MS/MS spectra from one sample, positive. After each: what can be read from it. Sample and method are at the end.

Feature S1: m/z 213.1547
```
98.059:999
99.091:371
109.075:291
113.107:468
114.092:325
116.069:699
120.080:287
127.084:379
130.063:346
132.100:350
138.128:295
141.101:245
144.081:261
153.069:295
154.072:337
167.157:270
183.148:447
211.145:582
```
By mass alone: 138.128 C9H16N+. RT 3.5 min.

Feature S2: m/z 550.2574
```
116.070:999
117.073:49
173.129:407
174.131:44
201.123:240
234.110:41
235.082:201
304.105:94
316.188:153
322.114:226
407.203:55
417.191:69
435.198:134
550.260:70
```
Likely formula C24H35N7O8 ([M+H]+, ion C24H36N7O8+). RT 3.7 min.
Peaks:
116.070 C5H10NO2+
173.129 C8H17N2O2+
201.123 C9H17N2O3+
304.105 C13H14N5O4+
322.114 C13H16N5O5+
550.260 precursor

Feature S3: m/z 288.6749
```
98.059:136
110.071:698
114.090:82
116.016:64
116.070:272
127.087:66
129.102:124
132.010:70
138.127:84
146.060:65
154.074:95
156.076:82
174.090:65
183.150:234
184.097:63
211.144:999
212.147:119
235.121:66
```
Unknown. RT 4.1 min.

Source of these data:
Species: Photorhabdus or Xenorhabdus
Instrument: impact
Preparation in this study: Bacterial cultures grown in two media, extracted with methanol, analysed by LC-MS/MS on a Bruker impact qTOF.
Method: Bruker impact qTOF LC-MS/MS
Material: bacterial culture extract
Extract: methanol
Dataset: PhotoXeno Thai screen
Keywords: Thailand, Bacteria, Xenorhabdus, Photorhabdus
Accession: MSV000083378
